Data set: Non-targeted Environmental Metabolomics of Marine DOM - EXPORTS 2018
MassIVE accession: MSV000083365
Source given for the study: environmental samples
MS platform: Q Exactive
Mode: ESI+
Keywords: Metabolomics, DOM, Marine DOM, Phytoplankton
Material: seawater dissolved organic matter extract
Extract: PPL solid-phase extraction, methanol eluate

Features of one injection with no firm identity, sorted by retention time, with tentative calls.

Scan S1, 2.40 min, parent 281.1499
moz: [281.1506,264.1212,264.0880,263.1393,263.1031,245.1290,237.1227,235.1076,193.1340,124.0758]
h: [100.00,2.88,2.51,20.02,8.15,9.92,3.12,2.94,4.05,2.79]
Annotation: The ion is C14H21N2O4+. A better scan would help confirm this.
Peak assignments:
124.0758 C7H10NO+
193.1340 C11H17N2O+
235.1076 C12H15N2O3+
237.1227 C12H17N2O3+
245.1290 C14H17N2O2+
263.1393 C14H19N2O3+
281.1506 C14H21N2O4+ (precursor)

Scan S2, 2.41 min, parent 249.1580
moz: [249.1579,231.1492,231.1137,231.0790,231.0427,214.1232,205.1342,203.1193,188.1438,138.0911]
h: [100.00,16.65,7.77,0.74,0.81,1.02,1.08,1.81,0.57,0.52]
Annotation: The ion is C12H22N2NaO2+. This ion alone may not settle the call.

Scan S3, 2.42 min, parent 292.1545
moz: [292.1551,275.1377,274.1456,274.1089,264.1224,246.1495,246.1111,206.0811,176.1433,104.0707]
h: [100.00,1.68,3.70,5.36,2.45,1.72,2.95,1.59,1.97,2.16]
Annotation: Likely formula C16H21NO4 ([M+H]+, ion C16H22NO4+).
Peak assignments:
104.0707 C4H10NO2+
176.1433 C12H18N+
206.0811 C11H12NO3+
246.1495 C15H20NO2+
264.1224 C14H18NO4+
292.1551 C16H22NO4+ (precursor)

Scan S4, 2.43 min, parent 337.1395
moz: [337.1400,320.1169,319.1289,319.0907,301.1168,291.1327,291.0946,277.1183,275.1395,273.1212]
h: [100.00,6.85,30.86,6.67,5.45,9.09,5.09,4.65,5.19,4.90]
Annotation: Best ion formula, uncertain: C16H21N2O6+.
Peak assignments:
273.1212 C12H19NO6+•
275.1395 C15H19N2O3+
277.1183 C14H17N2O4+
319.1289 C16H19N2O5+
337.1400 C16H21N2O6+ (precursor)

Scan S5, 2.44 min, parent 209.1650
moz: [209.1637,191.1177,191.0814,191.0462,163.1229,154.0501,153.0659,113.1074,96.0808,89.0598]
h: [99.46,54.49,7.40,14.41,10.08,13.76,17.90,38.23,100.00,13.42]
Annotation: Best ion formula, uncertain: C12H21N2O+.
Peak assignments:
96.0808 C6H10N+
113.1074 C6H13N2+
163.1229 C10H15N2+
209.1637 C12H21N2O+ (precursor)

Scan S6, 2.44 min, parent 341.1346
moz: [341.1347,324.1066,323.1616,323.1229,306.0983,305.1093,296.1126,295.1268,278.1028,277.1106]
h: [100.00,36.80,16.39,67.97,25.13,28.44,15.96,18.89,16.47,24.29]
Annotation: The ion is C15H21N2O7+.
Peak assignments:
278.1028 C14H16NO5+
296.1126 C14H18NO6+
306.0983 C15H16NO6+
341.1347 C15H21N2O7+ (precursor)

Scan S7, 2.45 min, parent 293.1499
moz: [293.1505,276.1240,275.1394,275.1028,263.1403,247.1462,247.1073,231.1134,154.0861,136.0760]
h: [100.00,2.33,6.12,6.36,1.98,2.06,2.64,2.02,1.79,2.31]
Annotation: The ion is C15H21N2O4+.
Peak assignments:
136.0760 C8H10NO+
154.0861 C8H12NO2+
231.1134 C13H15N2O2+
247.1073 C13H15N2O3+
275.1394 C15H19N2O3+
276.1240 C15H18NO4+
293.1505 C15H21N2O4+ (precursor)

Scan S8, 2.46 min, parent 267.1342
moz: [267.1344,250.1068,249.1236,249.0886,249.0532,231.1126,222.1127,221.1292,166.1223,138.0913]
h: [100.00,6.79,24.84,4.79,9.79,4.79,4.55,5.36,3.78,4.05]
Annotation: Best ion formula, uncertain: C13H19N2O4+. A better scan would help confirm this.
Peak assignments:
138.0913 C8H12NO+
166.1223 C10H16NO+
221.1292 C12H17N2O2+
222.1127 C12H16NO3+
231.1126 C13H15N2O2+
249.1236 C13H17N2O3+
250.1068 C13H16NO4+
267.1344 C13H19N2O4+ (precursor)

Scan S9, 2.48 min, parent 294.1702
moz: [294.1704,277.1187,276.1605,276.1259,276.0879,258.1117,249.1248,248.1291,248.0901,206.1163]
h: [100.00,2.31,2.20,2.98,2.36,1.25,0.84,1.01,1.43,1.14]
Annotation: Best ion formula, uncertain: C16H24NO4+.

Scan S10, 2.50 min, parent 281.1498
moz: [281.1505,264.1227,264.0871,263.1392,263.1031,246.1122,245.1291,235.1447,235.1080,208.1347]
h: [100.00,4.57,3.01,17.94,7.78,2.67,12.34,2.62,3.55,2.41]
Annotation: The ion is C14H21N2O4+. A better scan would help confirm this.
Peak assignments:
235.1080 C12H15N2O3+
235.1447 C13H19N2O2+
245.1291 C14H17N2O2+
246.1122 C14H16NO3+
263.1392 C14H19N2O3+
264.1227 C14H18NO4+
281.1505 C14H21N2O4+ (precursor)

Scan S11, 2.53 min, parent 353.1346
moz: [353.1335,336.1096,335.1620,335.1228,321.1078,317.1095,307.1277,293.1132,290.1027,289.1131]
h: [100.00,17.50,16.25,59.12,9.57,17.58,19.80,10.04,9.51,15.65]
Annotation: Best ion formula, uncertain: C16H21N2O7+.

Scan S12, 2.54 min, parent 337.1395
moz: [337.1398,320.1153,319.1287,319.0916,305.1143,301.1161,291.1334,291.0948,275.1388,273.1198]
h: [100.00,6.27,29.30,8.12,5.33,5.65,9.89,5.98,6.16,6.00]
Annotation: Best ion formula, uncertain: C16H21N2O6+.
Peak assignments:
275.1388 C15H19N2O3+
291.1334 C15H19N2O4+
305.1143 C15H17N2O5+
319.1287 C16H19N2O5+
337.1398 C16H21N2O6+ (precursor)

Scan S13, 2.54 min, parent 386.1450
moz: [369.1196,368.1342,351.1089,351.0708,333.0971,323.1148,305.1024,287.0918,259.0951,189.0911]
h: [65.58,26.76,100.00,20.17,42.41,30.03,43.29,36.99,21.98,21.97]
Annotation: The ion is C17H24NO9+.

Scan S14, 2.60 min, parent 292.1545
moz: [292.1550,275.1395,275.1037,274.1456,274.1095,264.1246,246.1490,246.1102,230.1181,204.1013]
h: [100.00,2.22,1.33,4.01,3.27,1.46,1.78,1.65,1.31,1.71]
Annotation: The ion is C16H22NO4+.
Peak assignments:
204.1013 C12H14NO2+
230.1181 C14H16NO2+
246.1490 C15H20NO2+
292.1550 C16H22NO4+ (precursor)
Possible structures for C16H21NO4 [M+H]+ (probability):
4-cyano-4-(3,4-dimethoxyphenyl)-5-methylhexanoic acid, COc1ccc(C(C#N)(CCC(=O)O)C(C)C)cc1OC 19%
CCN(CC)c1ccc2c(c1)OC(=O)C(CC(=O)O)C2C 6%
5-cyano-5-(3,5-dimethoxyphenyl)heptanoic acid, CCC(C#N)(CCCC(=O)O)c1cc(OC)cc(OC)c1 6%
something else 69%

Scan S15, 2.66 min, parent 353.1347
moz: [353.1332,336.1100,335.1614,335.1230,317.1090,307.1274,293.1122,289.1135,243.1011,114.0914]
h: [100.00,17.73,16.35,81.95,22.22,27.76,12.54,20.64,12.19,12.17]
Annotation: Best ion formula, uncertain: C16H21N2O7+.

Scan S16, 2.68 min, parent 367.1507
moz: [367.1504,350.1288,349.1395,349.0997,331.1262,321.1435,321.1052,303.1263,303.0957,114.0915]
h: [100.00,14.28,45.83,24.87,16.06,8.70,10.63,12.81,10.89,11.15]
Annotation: Best ion formula, uncertain: C17H23N2O7+. This ion alone may not settle the call.

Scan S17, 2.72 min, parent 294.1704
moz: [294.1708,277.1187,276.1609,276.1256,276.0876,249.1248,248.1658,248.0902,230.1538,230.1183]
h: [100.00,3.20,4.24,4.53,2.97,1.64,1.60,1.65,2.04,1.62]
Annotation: Best ion formula, uncertain: C16H24NO4+.

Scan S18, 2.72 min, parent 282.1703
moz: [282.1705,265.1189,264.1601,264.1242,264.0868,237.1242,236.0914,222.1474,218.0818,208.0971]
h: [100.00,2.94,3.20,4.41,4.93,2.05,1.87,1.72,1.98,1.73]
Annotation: Likely formula C15H23NO4 ([M+H]+, ion C15H24NO4+).

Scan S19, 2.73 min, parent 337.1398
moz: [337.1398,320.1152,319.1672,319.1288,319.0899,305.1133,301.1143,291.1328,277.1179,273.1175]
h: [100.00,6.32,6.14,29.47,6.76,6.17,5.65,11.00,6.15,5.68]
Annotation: Best ion formula, uncertain: C16H21N2O6+.
Peak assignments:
277.1179 C14H17N2O4+
305.1133 C15H17N2O5+
319.1288 C16H19N2O5+
337.1398 C16H21N2O6+ (precursor)

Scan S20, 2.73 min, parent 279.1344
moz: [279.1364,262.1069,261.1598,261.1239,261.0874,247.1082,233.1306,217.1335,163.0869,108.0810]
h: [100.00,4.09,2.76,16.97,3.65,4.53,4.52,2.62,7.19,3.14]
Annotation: Mass differences fit NH3 to 262.1069, H2O to 261.1239, CH4O to 247.1082. Ranked ion formulas (unconfirmed): C14H19N2O4+ (score 0.95, explains 59%). If right, neutral C14H18N2O4, [M+H]+. If C14H19N2O4+: assigned ions: 262.1069 C14H16NO4+, 261.1239 C14H17N2O3+, 247.1082 C13H15N2O3+, 217.1335 C13H17N2O+, 163.0869 C9H11N2O+, 108.0810 C7H10N+.

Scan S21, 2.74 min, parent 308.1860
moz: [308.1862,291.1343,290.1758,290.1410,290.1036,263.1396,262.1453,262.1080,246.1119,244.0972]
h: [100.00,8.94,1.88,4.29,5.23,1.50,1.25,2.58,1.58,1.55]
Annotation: Best ion formula, uncertain: C17H26NO4+. A better scan would help confirm this.

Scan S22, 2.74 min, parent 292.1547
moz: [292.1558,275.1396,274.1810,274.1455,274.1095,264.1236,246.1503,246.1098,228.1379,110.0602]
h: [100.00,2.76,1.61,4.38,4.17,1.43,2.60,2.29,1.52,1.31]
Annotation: Likely formula C16H21NO4 ([M+H]+, ion C16H22NO4+).
Peak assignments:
110.0602 C6H8NO+
228.1379 C15H18NO+
264.1236 C14H18NO4+
292.1558 C16H22NO4+ (precursor)
Possible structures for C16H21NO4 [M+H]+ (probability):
4-cyano-4-(3,4-dimethoxyphenyl)-5-methylhexanoic acid, COc1ccc(C(C#N)(CCC(=O)O)C(C)C)cc1OC 15%
something else 85%

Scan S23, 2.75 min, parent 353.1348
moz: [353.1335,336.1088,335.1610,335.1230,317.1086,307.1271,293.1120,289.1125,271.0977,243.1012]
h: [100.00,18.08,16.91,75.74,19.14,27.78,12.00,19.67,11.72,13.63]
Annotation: Best ion formula, uncertain: C16H21N2O7+.
Peak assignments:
243.1012 C15H15O3+
335.1230 C16H19N2O6+
336.1088 C16H18NO7+
353.1335 C16H21N2O7+ (precursor)

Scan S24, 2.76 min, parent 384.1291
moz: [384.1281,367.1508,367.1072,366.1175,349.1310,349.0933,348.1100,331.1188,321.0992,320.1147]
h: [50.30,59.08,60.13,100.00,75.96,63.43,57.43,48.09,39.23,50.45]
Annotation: Best ion formula, uncertain: C17H22NO9+.

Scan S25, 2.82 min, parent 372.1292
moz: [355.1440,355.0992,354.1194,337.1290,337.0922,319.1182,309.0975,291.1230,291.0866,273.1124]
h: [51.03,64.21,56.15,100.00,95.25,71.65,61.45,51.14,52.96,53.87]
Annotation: The ion is C16H22NO9+.
Peak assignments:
291.0866 C15H15O6+
309.0975 C15H17O7+
337.0922 C16H17O8+
354.1194 C16H20NO8+

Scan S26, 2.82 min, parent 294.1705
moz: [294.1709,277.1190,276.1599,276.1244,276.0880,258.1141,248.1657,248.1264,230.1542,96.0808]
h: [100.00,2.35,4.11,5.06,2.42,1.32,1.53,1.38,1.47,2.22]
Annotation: Best ion formula, uncertain: C16H24NO4+.
Peak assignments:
96.0808 C6H10N+
230.1542 C15H20NO+
276.1599 C16H22NO3+
294.1709 C16H24NO4+ (precursor)

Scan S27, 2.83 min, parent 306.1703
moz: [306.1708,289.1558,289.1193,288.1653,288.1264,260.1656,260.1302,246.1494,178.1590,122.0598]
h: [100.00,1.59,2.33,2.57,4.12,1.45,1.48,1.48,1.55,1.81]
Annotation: The ion is C17H24NO4+. A better scan would help confirm this.

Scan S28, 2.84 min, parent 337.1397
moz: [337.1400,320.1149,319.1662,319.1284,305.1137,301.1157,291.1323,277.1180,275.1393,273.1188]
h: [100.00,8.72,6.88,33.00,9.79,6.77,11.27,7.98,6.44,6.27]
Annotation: Best ion formula, uncertain: C16H21N2O6+.
Peak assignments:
275.1393 C15H19N2O3+
277.1180 C14H17N2O4+
305.1137 C15H17N2O5+
319.1284 C16H19N2O5+
337.1400 C16H21N2O6+ (precursor)

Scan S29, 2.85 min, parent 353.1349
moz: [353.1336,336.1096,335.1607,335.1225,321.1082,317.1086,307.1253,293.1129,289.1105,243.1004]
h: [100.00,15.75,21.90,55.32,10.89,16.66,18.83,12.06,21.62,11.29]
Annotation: Best ion formula, uncertain: C16H21N2O7+.

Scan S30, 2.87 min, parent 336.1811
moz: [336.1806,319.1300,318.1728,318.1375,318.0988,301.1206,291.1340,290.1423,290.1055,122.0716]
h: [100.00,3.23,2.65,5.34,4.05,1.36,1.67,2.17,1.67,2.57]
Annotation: Best ion formula, uncertain: C18H26NO5+. This spectrum alone may not be enough to confirm it.
